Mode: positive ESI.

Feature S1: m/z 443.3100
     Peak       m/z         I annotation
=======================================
        1    78.954      0.05
        2   119.086      0.10  C9H11+
        3   154.011      0.06
        4   163.112      0.06 C11H15O+
        5   181.123      0.15 C11H17O2+
        6   190.123      0.27 C12H16NO+
        7   208.133      0.14 C12H18NO2+
        8   218.118      0.06 C13H16NO2+
        9   236.128      0.61 C13H18NO3+
       10   236.150      0.07 C10H22NO5+
       11   254.138      1.00 C13H20NO4+
       12   255.144      0.08
Result: Best ion formula, uncertain: C23H43N2O6+. Another ion of the same compound would help confirm this. Observed at 387 s.

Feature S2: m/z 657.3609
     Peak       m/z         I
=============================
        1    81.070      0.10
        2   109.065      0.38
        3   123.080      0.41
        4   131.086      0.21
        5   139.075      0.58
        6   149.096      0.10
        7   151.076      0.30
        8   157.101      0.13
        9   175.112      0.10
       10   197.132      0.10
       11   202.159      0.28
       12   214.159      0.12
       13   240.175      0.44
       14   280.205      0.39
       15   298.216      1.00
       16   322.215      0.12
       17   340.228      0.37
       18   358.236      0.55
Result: By mass alone: 157.101 C12H13+, 149.096 C10H13O+, 131.086 C10H11+, 81.070 C6H9+. Formula: undetermined. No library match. Observed at 342 s.

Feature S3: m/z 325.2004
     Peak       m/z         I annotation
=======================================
        1    57.070      0.07   C4H9+
        2   111.044      0.05 C6H7O2+
        3   115.039      0.04
        4   153.055      0.09 C8H9O3+
        5   163.112      0.02
        6   181.049      0.05 C9H9O4+
        7   181.123      0.05 C11H17O2+
        8   191.107      0.06 C12H15O2+
        9   209.117      1.00 C12H17O3+
       10   210.121      0.05
       11   219.102      0.02
       12   237.112      0.83 C13H17O4+ (C5H12O lost)
       13   238.116      0.05
       14   251.128      0.03
       15   269.138      0.15 C14H21O5+ (C4H8 lost)
       16   293.175      0.07 C17H25O4+ (CH4O lost)
       17   325.202      0.03 C18H29O5+ (precursor)
Result: C18H29O5+; most likely C18H28O5 as [M+H]+. No structure assigned. Observed at 360 s.

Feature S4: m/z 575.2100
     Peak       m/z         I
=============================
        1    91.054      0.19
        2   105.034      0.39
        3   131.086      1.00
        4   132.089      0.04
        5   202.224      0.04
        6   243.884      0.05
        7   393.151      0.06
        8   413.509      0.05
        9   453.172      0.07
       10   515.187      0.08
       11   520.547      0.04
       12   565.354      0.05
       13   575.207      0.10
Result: Tentative formulas, best first: C27H36NaO12+ (score 0.55, explains 69%). If right, neutral C27H36O12, [M+Na]+. Assuming C27H36NaO12+: main product ions: 515.187 C25H32NaO10+, 453.172 C20H30NaO10+, 393.151 C18H26NaO8+, 131.086 C10H11+, 105.034 C7H5O+, 91.054 C7H7+. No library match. Observed at 345 s.

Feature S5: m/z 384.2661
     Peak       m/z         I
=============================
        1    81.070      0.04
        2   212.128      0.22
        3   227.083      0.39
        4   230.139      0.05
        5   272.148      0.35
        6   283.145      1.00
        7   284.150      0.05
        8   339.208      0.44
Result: Losses from the precursor: C2H7N to 339.208. Tentative formulas, best first: C21H39NO3P+ (score 0.15, explains 74%). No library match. Observed at 404 s.

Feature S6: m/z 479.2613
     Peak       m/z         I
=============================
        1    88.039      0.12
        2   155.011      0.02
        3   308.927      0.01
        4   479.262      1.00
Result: Ion formula C24H40NaO8+; adduct and structure open. Another ion of the same compound would help confirm this. Observed at 390 s.

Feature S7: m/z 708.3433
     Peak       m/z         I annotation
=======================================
        1    79.055      0.12   C6H7+
        2    81.070      0.25   C6H9+
        3    91.054      0.17   C7H7+
        4    93.070      0.23   C7H9+
        5   105.070      0.16   C8H9+
        6   107.086      0.08  C8H11+
        7   117.070      0.10   C9H9+
        8   131.085      0.13 C10H11+
        9   141.070      0.11  C11H9+
       10   143.085      0.18 C11H11+
       11   155.085      0.20 C12H11+
       12   157.102      0.08 C12H13+
       13   169.101      0.24 C13H13+
       14   183.118      0.12 C14H15+
       15   211.148      1.00 C16H19+
       16   271.169      0.68 C18H23O2+
       17   272.173      0.08
       18   331.190      0.14 C20H27O4+
Result: C32H54NO16+; most likely C32H50O16 as [M+NH4]+. No structure assigned. Observed at 334 s.

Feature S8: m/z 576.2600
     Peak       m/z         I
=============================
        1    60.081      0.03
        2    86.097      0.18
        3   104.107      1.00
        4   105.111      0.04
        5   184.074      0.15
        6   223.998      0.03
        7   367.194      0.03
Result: By mass alone: 104.107 C5H14NO+, 86.097 C5H12N+. Tentative formulas, best first: C33H38NO8+ (score 0.28, explains 71%); C28H43NNaO8S+ (score 0.20, explains 75%). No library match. Observed at 362 s.

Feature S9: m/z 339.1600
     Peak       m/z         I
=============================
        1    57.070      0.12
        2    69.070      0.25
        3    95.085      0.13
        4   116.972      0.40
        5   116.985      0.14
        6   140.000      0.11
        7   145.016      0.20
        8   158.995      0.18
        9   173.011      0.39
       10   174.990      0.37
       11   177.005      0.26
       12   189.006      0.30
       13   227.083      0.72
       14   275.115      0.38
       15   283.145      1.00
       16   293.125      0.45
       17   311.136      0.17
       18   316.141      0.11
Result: By mass alone: 95.085 C7H11+, 69.070 C5H9+, 57.070 C4H9+. Formula: undetermined. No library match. Observed at 402 s.

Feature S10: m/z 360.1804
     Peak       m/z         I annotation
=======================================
        1   105.034      0.14  C7H5O+
        2   106.037      0.04
        3   115.075      0.02
        4   149.060      1.00 C9H9O2+
        5   150.063      0.24
Result: Best ion formula, uncertain: C20H26NO5+. Observed at 348 s.

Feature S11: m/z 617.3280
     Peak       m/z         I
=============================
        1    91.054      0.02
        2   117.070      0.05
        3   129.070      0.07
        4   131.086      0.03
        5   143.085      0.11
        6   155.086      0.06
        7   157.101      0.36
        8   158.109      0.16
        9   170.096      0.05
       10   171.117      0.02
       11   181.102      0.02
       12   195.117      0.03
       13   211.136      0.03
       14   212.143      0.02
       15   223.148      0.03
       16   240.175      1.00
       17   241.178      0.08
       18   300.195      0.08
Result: By mass alone: 170.096 C12H12N+, 157.101 C12H13+, 155.086 C12H11+, 143.085 C11H11+, 129.070 C10H9+. Tentative formulas, best first: C29H49N2O12+ (score 0.16, explains 95%). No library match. Observed at 337 s.

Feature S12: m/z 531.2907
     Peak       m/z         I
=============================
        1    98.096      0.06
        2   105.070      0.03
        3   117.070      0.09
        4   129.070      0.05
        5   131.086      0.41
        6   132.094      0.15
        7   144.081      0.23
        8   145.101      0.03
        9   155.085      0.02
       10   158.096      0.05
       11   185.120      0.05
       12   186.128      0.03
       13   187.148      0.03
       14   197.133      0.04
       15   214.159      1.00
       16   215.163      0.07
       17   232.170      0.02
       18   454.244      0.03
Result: By mass alone: 144.081 C10H10N+, 131.086 C10H11+, 129.070 C10H9+, 117.070 C9H9+, 98.096 C6H12N+. Tentative formulas, best first: C25H43N2O10+ (score 0.41, explains 95%). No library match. Observed at 323 s.

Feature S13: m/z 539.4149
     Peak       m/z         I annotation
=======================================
        1    57.070      0.06   C4H9+
        2    59.050      1.00  C3H7O+
        3   117.091      0.11 C6H13O2+
        4   159.090      0.05
        5   173.153      0.11 C10H21O2+
        6   271.797      0.05
        7   374.138      0.05
Result: Best ion formula, uncertain: C28H59O9+. Observed at 404 s.
Ranked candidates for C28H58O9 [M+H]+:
- 0.11 CCCCOCC(C)OCC(C)OCC(C)OCC(C)OCC(C)OCC(C)OCC(C)OCC(C)O
- 0.06 CCCCOC(C)COC(C)COC(C)COC(C)COC(C)COC(C)COC(C)COC(C)CO
- 0.83 other

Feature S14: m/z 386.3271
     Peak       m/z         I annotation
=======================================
        1    60.081      0.11 C3H10N+
        2    67.055      0.02
        3    85.029      1.00 C4H5O2+
        4   133.065      0.17  C9H9O+
        5   134.068      0.11
        6   361.208      0.03
        7   386.326      0.41 C22H44NO4+ (precursor)
Result: Best ion formula, uncertain: C22H44NO4+. A better scan would help confirm this. Observed at 378 s.

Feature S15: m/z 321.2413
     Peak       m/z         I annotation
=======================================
        1    67.055      0.04   C5H7+
        2    69.070      0.04   C5H9+
        3    76.873      0.04
        4    81.070      0.05   C6H9+
        5    95.086      0.05  C7H11+
        6    99.052      0.04
        7   102.891      0.04
        8   109.102      0.06  C8H13+
        9   109.909      0.04
       10   123.081      0.18 C8H11O+
       11   135.875      0.05
       12   151.112      0.08 C10H15O+
       13   179.143      0.44 C12H19O+
       14   265.180      0.17 C16H25O3+ (C4H8 lost)
       15   321.242      1.00 C20H33O3+ (precursor)
Result: Best ion formula, uncertain: C20H33O3+. Observed at 385 s.

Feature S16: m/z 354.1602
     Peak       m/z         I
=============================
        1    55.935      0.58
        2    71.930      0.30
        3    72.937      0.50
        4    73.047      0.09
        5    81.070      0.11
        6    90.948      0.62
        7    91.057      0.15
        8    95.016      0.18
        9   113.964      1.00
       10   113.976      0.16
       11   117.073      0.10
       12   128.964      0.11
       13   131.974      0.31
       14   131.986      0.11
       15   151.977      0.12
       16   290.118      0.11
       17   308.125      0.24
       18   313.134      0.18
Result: Probably not a sample metabolite as such: iron adduct ion, FeC16H30N2O3+. Observed at 404 s.

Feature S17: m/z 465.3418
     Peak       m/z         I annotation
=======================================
        1    57.034      1.00  C3H5O+
        2    59.050      0.38  C3H7O+
        3    99.080      0.05 C6H11O+
        4   115.075      0.11 C6H11O2+
        5   117.091      0.06 C6H13O2+
        6   118.027      0.05
        7   157.123      0.28 C9H17O2+
        8   462.158      0.05
Result: C24H49O8+; most likely C24H48O8 as [M+H]+. No structure assigned. Observed at 340 s.
Ranked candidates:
- 0.16 C=CCOCC(C)OCC(C)OCC(C)OCC(C)OCC(C)OCC(C)OCC(C)O as [M+H]+ (in silico)
- 0.10 PPG (8), CC(O)COC(C)COC(C)COC(C)COC(C)COC(C)COC(C)COC(C)CO as [M+H-H2O]+
- 0.74 other

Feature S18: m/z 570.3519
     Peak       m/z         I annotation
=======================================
        1    60.045      0.07 C2H6NO+
        2    79.055      0.07   C6H7+
        3    81.070      0.15   C6H9+
        4    86.097      0.06 C5H12N+
        5    88.039      0.47 C3H6NO2+
        6    91.055      0.12   C7H7+
        7    93.070      0.06   C7H9+
        8    95.086      0.08  C7H11+
        9    98.985      0.14
       10   104.107      1.00 C5H14NO+
       11   105.070      0.07   C8H9+
       12   106.050      0.36 C3H8NO3+
       13   119.086      0.07  C9H11+
       14   121.101      0.06  C9H13+
       15   146.982      0.20 C2H5NaO4P+
       16   159.117      0.05 C12H15+
       17   385.275      0.13 C25H37O3+
       18   511.281      0.28 C25H45NaO7P+ (C3H9N lost)
Result: C28H54NNaO7P+; most likely C28H54NO7P as [M+Na]+. No structure assigned. A better scan would help confirm this. Observed at 396 s.

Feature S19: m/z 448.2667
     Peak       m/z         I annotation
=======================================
        1    60.081      0.06 C3H10N+
        2    67.055      0.09   C5H7+
        3    85.029      0.55 C4H5O2+
        4    95.086      0.07  C7H11+
        5   104.897      0.05
        6   152.896      0.05
        7   157.976      0.05
        8   276.121      0.07 C13H19NNaO4+
        9   388.246      0.24 C21H35NNaO4+ (C2H4O2 lost)
       10   448.268      1.00 C23H39NNaO6+ (precursor)
Result: Best ion formula, uncertain: C23H39NNaO6+. A better scan would help confirm this. Observed at 391 s.

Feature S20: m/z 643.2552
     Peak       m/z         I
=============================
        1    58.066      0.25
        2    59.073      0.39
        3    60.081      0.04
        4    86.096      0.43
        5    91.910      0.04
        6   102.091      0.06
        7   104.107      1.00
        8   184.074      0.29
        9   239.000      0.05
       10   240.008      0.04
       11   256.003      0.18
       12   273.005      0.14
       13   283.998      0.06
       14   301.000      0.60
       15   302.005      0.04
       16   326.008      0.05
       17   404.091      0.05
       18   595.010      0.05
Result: By mass alone: 104.107 C5H14NO+, 102.091 C5H12NO+, 86.096 C5H12N+, 58.066 C3H8N+. Formula: undetermined. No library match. Observed at 362 s.

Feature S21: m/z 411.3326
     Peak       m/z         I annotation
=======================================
        1    60.056      0.06
        2    70.065      0.22  C4H8N+
        3    81.070      0.02   C6H9+
        4    83.086      0.02  C6H11+
        5    95.085      0.02
        6   112.087      0.12 C5H10N3+
        7   113.071      0.02 C5H9N2O+
        8   115.087      0.13 C5H11N2O+
        9   116.071      0.16 C5H10NO2+
       10   130.098      0.04 C5H12N3O+
       11   158.092      0.39 C6H12N3O2+
       12   175.119      0.20 C6H15N4O2+
       13   179.118      0.02 C10H15N2O+
       14   239.139      0.09 C12H19N2O3+
       15   351.301      0.02 C21H39N2O2+ (CH4N2O lost)
       16   352.284      0.10 C21H38NO3+ (CH5N3 lost)
       17   394.306      0.11 C22H40N3O3+ (NH3 lost)
       18   411.333      1.00 C22H43N4O3+ (precursor)
Result: Tentatively the lipid FA 16:1 amide of arginine (C22H42N4O3, [M+H]+). Observed at 340 s.

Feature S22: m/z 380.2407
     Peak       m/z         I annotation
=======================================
        1    57.956      0.01
        2    73.073      0.01
        3   116.933      0.01
        4   137.912      0.01
        5   268.115      0.13 C11H19NNaO5+
        6   316.143      0.01
        7   380.241      1.00 C19H35NNaO5+ (precursor)
Result: Best ion formula, uncertain: C19H35NNaO5+. Observed at 405 s.

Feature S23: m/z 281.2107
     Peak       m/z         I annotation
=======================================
        1    67.055      0.10   C5H7+
        2    71.086      1.00  C5H11+
        3    81.070      0.22   C6H9+
        4    95.086      0.12  C7H11+
        5    99.081      0.80 C6H11O+
        6   107.085      0.23  C8H11+
        7   109.101      0.08  C8H13+
        8   119.086      0.21  C9H11+
        9   131.086      0.19 C10H11+
       10   133.065      0.10  C9H9O+
       11   147.117      0.10 C11H15+
       12   149.096      0.24 C10H13O+
       13   165.128      0.21 C11H17O+
       14   170.898      0.08
       15   224.128      0.24
       16   225.132      0.21
       17   245.189      0.08 C17H25O+ (2 H2O lost)
       18   263.200      0.10 C17H27O2+ (H2O lost)
Result: Tentatively the lipid FA 17:3;O (C17H28O3, [M+H]+). Observed at 370 s.

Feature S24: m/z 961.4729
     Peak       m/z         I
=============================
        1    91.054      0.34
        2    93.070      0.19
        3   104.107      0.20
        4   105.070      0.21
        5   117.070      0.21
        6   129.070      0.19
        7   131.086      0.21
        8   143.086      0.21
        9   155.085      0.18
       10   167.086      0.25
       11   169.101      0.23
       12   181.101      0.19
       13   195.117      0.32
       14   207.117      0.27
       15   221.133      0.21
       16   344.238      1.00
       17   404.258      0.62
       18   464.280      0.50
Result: By mass alone: 169.101 C13H13+, 155.085 C12H11+, 143.086 C11H11+, 131.086 C10H11+, 129.070 C10H9+, 117.070 C9H9+, 105.070 C8H9+, 104.107 C5H14NO+, 93.070 C7H9+, 91.054 C7H7+. Formula: undetermined. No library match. Observed at 373 s.

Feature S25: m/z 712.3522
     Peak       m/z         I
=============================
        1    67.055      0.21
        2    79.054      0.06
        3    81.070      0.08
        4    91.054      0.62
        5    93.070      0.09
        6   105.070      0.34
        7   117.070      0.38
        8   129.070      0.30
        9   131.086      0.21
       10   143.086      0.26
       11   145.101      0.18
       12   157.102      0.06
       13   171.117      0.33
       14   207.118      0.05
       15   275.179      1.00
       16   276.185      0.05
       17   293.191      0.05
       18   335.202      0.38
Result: By mass alone: 171.117 C13H15+, 157.102 C12H13+, 145.101 C11H13+, 143.086 C11H11+, 131.086 C10H11+, 129.070 C10H9+, 117.070 C9H9+, 105.070 C8H9+, 93.070 C7H9+, 91.054 C7H7+, 81.070 C6H9+, 79.054 C6H7+, 67.055 C5H7+. Tentative formulas, best first: C35H54NO14+ (score 0.35, explains 95%). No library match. Observed at 384 s.

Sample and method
Organism or sample type: Mus musculus
Mass spectrometer: Q Exactive
Preparation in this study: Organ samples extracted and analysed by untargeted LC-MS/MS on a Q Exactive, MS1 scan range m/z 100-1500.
Material: spleen
Sex: female
Study: ABX 3D Mouse Plates 22-28
